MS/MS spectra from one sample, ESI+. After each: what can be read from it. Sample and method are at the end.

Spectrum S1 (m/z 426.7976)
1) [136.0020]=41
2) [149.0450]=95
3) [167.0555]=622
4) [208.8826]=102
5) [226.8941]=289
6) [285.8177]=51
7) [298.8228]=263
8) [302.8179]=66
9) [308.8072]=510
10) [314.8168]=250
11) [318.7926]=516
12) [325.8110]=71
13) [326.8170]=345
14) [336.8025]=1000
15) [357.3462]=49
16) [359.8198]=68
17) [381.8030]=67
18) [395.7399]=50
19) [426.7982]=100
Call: Likely inorganic or metal-containing ion. Elutes at 38 s.

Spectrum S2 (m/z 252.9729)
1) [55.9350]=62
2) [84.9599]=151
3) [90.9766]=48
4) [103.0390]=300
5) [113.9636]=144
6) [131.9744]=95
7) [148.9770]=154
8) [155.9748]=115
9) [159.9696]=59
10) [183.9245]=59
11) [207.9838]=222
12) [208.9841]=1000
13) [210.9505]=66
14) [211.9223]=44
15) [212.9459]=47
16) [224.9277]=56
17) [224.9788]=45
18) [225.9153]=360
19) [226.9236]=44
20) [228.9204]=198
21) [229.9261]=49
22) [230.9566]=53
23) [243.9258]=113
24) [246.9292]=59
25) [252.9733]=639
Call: Likely inorganic or metal-containing ion. Elutes at 38 s.

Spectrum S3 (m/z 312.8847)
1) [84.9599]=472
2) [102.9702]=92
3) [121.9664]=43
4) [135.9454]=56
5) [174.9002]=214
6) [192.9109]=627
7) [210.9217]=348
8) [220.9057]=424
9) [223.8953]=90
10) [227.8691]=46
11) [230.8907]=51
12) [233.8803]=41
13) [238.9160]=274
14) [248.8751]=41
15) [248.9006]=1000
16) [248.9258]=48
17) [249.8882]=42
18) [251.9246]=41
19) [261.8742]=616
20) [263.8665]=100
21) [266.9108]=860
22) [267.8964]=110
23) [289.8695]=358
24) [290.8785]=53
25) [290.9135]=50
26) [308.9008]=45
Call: Likely inorganic or metal-containing ion. Elutes at 41 s.

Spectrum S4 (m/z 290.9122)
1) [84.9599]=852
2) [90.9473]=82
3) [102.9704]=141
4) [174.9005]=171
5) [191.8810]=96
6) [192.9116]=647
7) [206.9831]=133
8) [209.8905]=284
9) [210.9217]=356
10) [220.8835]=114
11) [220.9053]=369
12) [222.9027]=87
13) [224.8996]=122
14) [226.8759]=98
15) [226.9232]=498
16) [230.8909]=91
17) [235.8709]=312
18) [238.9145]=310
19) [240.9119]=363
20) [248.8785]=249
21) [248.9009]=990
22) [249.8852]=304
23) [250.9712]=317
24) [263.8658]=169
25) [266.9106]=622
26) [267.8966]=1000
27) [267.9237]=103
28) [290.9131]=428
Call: Likely inorganic or metal-containing ion. Elutes at 42 s.

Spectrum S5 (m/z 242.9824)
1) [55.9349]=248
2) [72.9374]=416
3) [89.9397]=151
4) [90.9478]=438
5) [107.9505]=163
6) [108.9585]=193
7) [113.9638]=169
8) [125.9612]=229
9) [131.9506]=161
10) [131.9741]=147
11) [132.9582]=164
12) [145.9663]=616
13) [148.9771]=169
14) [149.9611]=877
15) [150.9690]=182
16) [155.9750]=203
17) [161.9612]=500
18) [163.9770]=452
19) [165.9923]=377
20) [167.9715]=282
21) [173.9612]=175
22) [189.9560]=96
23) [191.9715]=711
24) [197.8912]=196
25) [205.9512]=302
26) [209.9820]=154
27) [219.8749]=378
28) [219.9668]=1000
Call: Likely inorganic or metal-containing ion. Elutes at 45 s.

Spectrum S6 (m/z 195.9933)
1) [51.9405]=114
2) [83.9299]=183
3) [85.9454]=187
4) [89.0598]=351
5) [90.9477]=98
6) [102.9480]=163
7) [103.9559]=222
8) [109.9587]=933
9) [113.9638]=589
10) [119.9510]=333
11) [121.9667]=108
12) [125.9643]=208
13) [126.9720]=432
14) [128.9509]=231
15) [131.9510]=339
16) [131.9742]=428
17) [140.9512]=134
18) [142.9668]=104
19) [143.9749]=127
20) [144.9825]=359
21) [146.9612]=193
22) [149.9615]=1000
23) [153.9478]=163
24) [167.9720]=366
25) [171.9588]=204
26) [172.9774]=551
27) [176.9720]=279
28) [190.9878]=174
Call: Likely inorganic or metal-containing ion. Elutes at 46 s.

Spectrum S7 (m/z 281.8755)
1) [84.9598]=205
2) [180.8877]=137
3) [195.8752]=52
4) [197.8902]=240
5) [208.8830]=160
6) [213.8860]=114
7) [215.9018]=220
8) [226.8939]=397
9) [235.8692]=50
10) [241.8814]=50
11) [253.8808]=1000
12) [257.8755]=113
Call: Likely inorganic or metal-containing ion. Elutes at 46 s.

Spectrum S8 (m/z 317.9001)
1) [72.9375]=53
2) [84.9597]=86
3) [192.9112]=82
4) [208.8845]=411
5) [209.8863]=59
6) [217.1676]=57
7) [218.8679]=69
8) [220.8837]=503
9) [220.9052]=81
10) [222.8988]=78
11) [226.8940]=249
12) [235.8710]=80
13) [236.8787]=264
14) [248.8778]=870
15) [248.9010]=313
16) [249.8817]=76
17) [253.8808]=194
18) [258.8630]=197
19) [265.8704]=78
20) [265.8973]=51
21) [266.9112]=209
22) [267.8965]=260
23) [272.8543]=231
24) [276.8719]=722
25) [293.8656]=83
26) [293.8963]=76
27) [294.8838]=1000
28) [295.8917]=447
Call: Likely inorganic or metal-containing ion. Elutes at 48 s.

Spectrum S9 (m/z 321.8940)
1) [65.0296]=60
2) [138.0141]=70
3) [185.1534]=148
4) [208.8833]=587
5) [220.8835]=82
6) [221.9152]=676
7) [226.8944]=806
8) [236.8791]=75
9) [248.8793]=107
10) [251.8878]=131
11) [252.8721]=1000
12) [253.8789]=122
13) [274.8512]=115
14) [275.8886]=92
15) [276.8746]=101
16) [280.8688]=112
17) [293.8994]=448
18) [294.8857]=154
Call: Likely inorganic or metal-containing ion. Elutes at 50 s.

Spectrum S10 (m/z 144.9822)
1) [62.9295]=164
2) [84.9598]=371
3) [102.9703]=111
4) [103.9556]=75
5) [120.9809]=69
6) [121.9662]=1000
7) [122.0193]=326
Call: Likely inorganic or metal-containing ion. Elutes at 52 s.

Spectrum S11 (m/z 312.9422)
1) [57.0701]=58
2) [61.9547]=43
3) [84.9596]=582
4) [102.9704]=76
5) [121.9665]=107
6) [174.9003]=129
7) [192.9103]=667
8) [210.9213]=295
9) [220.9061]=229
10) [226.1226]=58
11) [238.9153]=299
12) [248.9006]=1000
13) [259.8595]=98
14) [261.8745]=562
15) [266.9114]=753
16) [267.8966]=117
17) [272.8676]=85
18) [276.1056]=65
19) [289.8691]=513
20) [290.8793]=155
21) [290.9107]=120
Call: Likely inorganic or metal-containing ion. Elutes at 52 s.

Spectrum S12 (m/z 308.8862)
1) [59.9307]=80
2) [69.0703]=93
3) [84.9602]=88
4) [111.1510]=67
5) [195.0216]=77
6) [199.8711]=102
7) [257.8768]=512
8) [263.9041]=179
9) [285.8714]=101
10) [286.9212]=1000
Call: Likely inorganic or metal-containing ion. Elutes at 56 s.

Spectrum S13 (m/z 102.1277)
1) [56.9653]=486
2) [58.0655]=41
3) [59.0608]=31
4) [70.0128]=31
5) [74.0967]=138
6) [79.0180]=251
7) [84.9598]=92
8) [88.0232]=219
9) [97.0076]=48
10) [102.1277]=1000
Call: Best ion formula, uncertain: C6H16N+. Elutes at 63 s.

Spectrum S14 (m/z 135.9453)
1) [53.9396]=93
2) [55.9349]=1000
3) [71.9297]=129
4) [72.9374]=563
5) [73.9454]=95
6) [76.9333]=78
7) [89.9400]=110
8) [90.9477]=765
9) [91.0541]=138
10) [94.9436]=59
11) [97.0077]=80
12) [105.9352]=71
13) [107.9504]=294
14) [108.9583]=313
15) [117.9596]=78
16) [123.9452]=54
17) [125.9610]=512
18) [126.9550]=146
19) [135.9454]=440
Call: Likely inorganic or metal-containing ion. Elutes at 71 s.

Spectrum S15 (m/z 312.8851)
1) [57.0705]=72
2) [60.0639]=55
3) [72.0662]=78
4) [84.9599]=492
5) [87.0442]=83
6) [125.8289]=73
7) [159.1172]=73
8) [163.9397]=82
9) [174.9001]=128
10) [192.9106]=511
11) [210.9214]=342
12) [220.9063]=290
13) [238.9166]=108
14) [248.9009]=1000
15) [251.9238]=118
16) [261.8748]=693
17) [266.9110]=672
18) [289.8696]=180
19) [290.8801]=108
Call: Likely inorganic or metal-containing ion. Elutes at 81 s.

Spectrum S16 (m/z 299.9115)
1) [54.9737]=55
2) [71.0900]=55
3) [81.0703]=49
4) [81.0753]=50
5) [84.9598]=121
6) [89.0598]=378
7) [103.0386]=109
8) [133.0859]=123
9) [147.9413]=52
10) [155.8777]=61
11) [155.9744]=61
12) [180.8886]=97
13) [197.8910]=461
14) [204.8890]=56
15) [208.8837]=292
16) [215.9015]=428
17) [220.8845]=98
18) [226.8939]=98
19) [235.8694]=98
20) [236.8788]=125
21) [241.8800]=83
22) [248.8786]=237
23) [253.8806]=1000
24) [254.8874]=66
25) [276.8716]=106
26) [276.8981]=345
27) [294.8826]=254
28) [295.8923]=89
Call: Likely inorganic or metal-containing ion. Elutes at 86 s.

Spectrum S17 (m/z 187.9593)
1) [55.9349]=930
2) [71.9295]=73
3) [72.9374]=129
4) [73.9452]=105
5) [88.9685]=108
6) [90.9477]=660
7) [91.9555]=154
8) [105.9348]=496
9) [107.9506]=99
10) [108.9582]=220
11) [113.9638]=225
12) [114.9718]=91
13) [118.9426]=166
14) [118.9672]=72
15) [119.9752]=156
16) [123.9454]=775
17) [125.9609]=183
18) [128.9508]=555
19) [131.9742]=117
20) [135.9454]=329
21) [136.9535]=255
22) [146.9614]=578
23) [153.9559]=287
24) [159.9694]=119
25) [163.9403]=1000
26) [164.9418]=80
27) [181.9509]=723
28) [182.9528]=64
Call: Likely inorganic or metal-containing ion. Elutes at 112 s.

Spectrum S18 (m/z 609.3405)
1) [57.0819]=28
2) [58.0417]=41
3) [59.0308]=32
4) [60.0466]=28
5) [69.0453]=48
6) [73.0285]=255 C3H5O2+
7) [80.0545]=58
8) [89.0597]=330
9) [102.0675]=66
10) [133.0856]=70
11) [177.1124]=42
12) [224.2853]=36
13) [550.6705]=38
14) [609.3406]=1000 precursor
Call: Likely Cc1cc(CCC(=O)OCCOCCOCCOC(=O)CCc2cc(C)c(O)c(C(C)(C)C)c2)cc(C(C)(C)C)c1O (C34H50O8, [M+Na]+). This ion alone may not settle the call. Elutes at 114 s.

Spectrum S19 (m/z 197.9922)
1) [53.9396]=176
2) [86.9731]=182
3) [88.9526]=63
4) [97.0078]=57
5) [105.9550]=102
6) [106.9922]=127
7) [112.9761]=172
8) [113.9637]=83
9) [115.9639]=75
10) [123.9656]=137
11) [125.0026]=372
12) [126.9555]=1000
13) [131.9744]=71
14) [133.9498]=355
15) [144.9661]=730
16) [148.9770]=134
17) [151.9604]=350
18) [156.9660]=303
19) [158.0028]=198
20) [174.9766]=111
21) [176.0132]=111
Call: Likely inorganic or metal-containing ion. Elutes at 115 s.

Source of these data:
Mass spectrometer: Q Exactive
Study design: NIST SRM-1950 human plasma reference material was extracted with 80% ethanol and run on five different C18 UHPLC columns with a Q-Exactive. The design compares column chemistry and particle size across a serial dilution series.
Method: Kinetex 1.7 um C18
Run type: blank
Study: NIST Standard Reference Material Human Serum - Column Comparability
